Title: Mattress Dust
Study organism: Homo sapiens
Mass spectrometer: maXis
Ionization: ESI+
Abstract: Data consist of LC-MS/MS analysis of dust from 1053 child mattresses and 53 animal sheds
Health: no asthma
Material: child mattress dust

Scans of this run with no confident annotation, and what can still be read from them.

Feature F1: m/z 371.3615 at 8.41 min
283.261   38 [C18H35O2+ (loss of C4H12N2)], 284.264   12, 310.308   100 [C20H40NO+ (loss of C2H7NO)], 311.311   24,
312.313   3, 354.333   16 [C22H44NO2+ (loss of NH3)], 355.340   3, 371.361   4 [C22H47N2O2+ precursor]
Assignment: Likely formula C22H46N2O2 ([M+H]+, ion C22H47N2O2+).
Candidates for C22H46N2O2 [M+H]+, with the chance of each: 0.30 N-[2-(2-hydroxyethylamino)ethyl]octadecanamide, CCCCCCCCCCCCCCCCCC(=O)NCCNCCO; 0.03 N-(2-aminoethyl)-N-(2-hydroxyethyl)octadecanamide, CCCCCCCCCCCCCCCCCC(=O)N(CCN)CCO; 0.67 none of these

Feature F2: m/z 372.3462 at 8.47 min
233.064   4, 283.261   100 [C18H35O2+ (loss of C4H11NO)], 284.263   21, 285.268   3,
309.280   3, 310.308   74 [C20H40NO+ (loss of C2H6O2)], 311.311   19, 324.328   3,
354.334   9 [C22H44NO2+ (loss of H2O)], 355.336   7, 372.348   9 [C22H46NO3+ precursor]
Assignment: Likely formula C22H45NO3 ([M+H]+, ion C22H46NO3+).
Candidates for C22H46NO3 [M]+, with the chance of each: 0.11 2-hexadecanoyloxyethyl-(2-hydroxyethyl)-dimethylazanium, CCCCCCCCCCCCCCCC(=O)OCC[N+](C)(C)CCO; 0.89 none of these

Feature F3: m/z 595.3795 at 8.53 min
155.066   2, 171.062   2, 509.273   5 [C27H41O9+ (loss of C6H14)], 595.379   100 [C33H55O9+ precursor]
Assignment: Best ion formula, uncertain: C33H55O9+. A better scan would help confirm this.
Candidates for C33H54O9 [M+H]+, with the chance of each: 0.16 CC(C)CCC(O)C(C)C1C(OC2OC(CO)C(O)C(O)C2O)CC2C3CC=C4CC(O)CCC4(C)C3CC(=O)C21C; 0.84 none of these

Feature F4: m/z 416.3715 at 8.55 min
132.103   5 [C6H14NO2+], 297.275   100 [C19H37O2+], 298.278   19, 309.275   4,
416.369   8 [C24H50NO4+ precursor]
Assignment: Best ion formula, uncertain: C24H50NO4+.

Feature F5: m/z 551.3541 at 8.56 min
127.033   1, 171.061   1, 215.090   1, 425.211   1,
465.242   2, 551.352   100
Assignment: Best ion formula, uncertain: C31H51O8+. A better scan would help confirm this.

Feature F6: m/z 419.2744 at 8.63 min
155.068   2 [C6H12NaO3+], 171.060   2, 293.133   4 [C14H22NaO5+], 297.275   44 [C19H37O2+],
298.279   34, 299.283   6, 333.167   2, 416.368   3,
417.374   3, 419.275   100 [C23H40NaO5+ precursor]
Assignment: Best ion formula, uncertain: C23H40NaO5+. This ion alone may not settle the call.

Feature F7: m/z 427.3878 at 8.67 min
309.276   12 [C20H37O2+], 310.280   3, 324.324   100 [C21H42NO+], 325.327   20,
326.328   2
Assignment: Tentatively carboxymethyl-dimethyl-[3-(octadecanoylamino)propyl]azanium, CCCCCCCCCCCCCCCCCC(=O)NCCC[N+](C)(C)CC(=O)[O-] or a related isomer (C25H50N2O3, [M+H]+).
Candidates for C25H50N2O3 [M+H]+, with the chance of each: 0.69 carboxymethyl-dimethyl-[3-(octadecanoylamino)propyl]azanium, CCCCCCCCCCCCCCCCCC(=O)NCCC[N+](C)(C)CC(=O)[O-]; 0.06 CC(C)CCCCCCCCCCCCCCC(=O)NCCC[N+](C)(C)CC(=O)[O-]; 0.25 none of these

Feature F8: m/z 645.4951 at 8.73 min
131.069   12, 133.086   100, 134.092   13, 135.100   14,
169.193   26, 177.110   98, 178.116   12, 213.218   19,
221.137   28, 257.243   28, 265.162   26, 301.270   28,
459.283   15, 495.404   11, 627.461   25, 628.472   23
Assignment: Precursor loses NH3 to 628.472. Fragments with one fitting formula: 135.100 C6H15O3+. No confident formula. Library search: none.

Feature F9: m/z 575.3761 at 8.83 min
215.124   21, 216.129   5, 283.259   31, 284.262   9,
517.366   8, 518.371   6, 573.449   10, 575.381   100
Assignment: Composition C28H56NaO10+; not identified further. This ion alone may not settle the call.

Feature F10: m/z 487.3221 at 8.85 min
319.130   1, 352.318   1, 429.314   14 [C22H46NaO6+ (loss of C2H2O2)], 430.323   2,
487.322   100 [C24H48NaO8+ precursor]
Assignment: Likely 3,6,9,12,15,18-Hexaoxatriacontanoic acid, CCCCCCCCCCCCOCCOCCOCCOCCOCCOCC(=O)O or a close isomer (C24H48O8, [M+Na]+). A better scan would help confirm this.
Candidates for C24H48O8 [M+Na]+, with the chance of each: 0.70 3,6,9,12,15,18-Hexaoxatriacontanoic acid, CCCCCCCCCCCCOCCOCCOCCOCCOCCOCC(=O)O; 0.30 none of these

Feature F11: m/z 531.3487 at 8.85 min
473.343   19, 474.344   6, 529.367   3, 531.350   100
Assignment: Tentatively CCCCCCCCCCCCOCCOCCOCCOCCOCCOCCOCC(=O)O or a related isomer (C26H52O9, [M+Na]+). A better scan would help confirm this.
Candidates for C26H52O9 [M+Na]+, with the chance of each: 0.65 CCCCCCCCCCCCOCCOCCOCCOCCOCCOCCOCC(=O)O; 0.35 none of these

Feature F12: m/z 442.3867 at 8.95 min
309.276   100 [C20H37O2+], 310.280   21, 311.283   3, 323.292   6 [C21H39O2+],
324.303   3, 442.386   15 [C26H52NO4+ precursor]
Assignment: Best ion formula, uncertain: C26H52NO4+. A better scan would help confirm this.

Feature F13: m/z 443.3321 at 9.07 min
151.096   5 [C6H15O4+], 309.275   28 [C18H38NaO2+], 310.282   6, 311.287   2,
323.294   3, 443.332   100 [C23H48NaO6+ precursor]
Assignment: Likely formula C23H48O6 ([M+Na]+, ion C23H48NaO6+). This ion alone may not settle the call.

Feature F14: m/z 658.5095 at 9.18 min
111.114   10, 113.133   5 [C8H17+], 117.090   9 [C6H13O2+], 127.147   15 [C9H19+],
131.068   13, 133.086   100 [C6H13O3+], 134.089   8, 161.118   5 [C8H17O3+],
175.095   11 [C8H15O4+], 177.110   84 [C8H17O4+], 178.116   7, 183.210   24 [C13H27+],
221.135   28, 227.237   8 [C15H31O+], 239.147   6 [C10H23O6+], 265.161   15,
271.261   20 [C17H35O2+], 283.172   6, 309.190   7 [C14H29O7+], 315.284   14,
316.284   5, 353.220   5, 415.249   6 [C18H39O10+], 459.278   19 [C20H43O11+],
641.482   25 [C33H69O11+ (loss of NH3)], 642.482   13 [C32H68NO11+ (loss of CH4)], 656.461   6, 658.507   17 [C33H72NO11+ precursor]
Assignment: Tentatively C13-Alcohol-10-ethoxylate, CCCCCCCCCCCCCOCCOCCOCCOCCOCCOCCOCCOCCOCCOCCO or a related isomer (C33H68O11, [M+NH4]+).
Candidates for C33H68O11 [M+NH4]+, with the chance of each: 0.41 C13-Alcohol-10-ethoxylate, CCCCCCCCCCCCCOCCOCCOCCOCCOCCOCCOCCOCCOCCOCCO; 0.04 CC(C)CCCCCCCCCCOCCOCCOCCOCCOCCOCCOCCOCCOCCOCCO; 0.55 none of these

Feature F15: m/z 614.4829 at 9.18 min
117.092   7 [C6H13O2+], 133.085   100 [C6H13O3+], 134.091   15, 135.093   7,
141.163   7 [C10H21+], 175.099   16, 177.110   77, 178.114   17,
183.209   34 [C13H27+], 184.219   9, 195.121   7 [C8H19O5+], 221.137   27 [C10H21O5+],
227.233   12, 239.148   7 [C10H23O6+], 265.163   11 [C12H25O6+], 271.261   23 [C17H35O2+],
272.259   6 [C16H34NO2+], 309.185   8, 315.287   25 [C19H39O3+], 371.223   8 [C16H35O9+],
415.250   28 [C18H39O10+], 416.255   9, 465.371   8, 597.458   45 [C31H65O10+ (loss of NH3)],
598.455   14 [C30H64NO10+ (loss of CH4)], 599.463   13, 612.445   9, 614.480   10 [C31H68NO10+ precursor]
Assignment: Tentatively CCCCCCCCCCCCCOCCOCCOCCOCCOCCOCCOCCOCCOCCO or a related isomer (C31H64O10, [M+NH4]+). Likely class: Organooxygen compounds.
Candidates for C31H64O10 [M+NH4]+, with the chance of each: 0.37 CCCCCCCCCCCCCOCCOCCOCCOCCOCCOCCOCCOCCOCCO; 0.06 CC(C)CCCCCCCCCCOCCOCCOCCOCCOCCOCCOCCOCCOCCO; 0.04 CCCCCCCCCCC(C)COCCOCCOCCOCCOCCOCCOCCOCCOCCO; 0.53 none of these

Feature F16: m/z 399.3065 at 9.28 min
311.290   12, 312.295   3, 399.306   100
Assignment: Composition C21H44NaO5+; not identified further. This ion alone may not settle the call.

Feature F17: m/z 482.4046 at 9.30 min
113.132   5 [C8H17+], 127.147   7 [C9H19+], 133.086   100, 134.089   12,
141.162   5 [C10H21+], 177.111   75, 178.115   6, 183.208   18,
195.122   13 [C8H19O5+], 221.135   9, 227.238   5 [C15H31O+], 239.147   25 [C10H23O6+],
271.259   5, 272.261   5, 283.172   52 [C12H27O7+], 284.177   11,
315.285   7, 465.374   14 [C25H53O7+ (loss of NH3)], 466.376   6
Assignment: Likely formula C25H52O7 ([M+NH4]+, ion C25H56NO7+).
Candidates for C25H52O7 [M+NH4]+, with the chance of each: 0.24 CCCCCCCCCCCCCOCCOCCOCCOCCOCCOCCO; 0.08 CCCCCCCCCCCC(C)OCCOCCOCCOCCOCCOCCO (in silico); 0.68 none of these

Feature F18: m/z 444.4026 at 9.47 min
311.292   100 [C20H39O2+], 312.296   19, 313.299   5, 444.403   12 [C26H54NO4+ precursor]
Assignment: Best ion formula, uncertain: C26H54NO4+.
Candidates for C26H54NO4 [M]+, with the chance of each: 0.11 CCCCCCCCCCCCCCCCCC(=O)OCC[N+](C)(C)CCOCCO (in silico); 0.89 none of these

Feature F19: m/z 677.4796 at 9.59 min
177.111   1 [C8H17O4+], 221.138   1 [C10H21O5+], 283.262   1 [C18H35O2+], 677.480   100 [C34H70NaO11+ precursor]
Assignment: Tentatively CCCCCCCCCCCCCCOCCOCCOCCOCCOCCOCCOCCOCCOCCOCCO or a related isomer (C34H70O11, [M+Na]+). This ion alone may not settle the call.
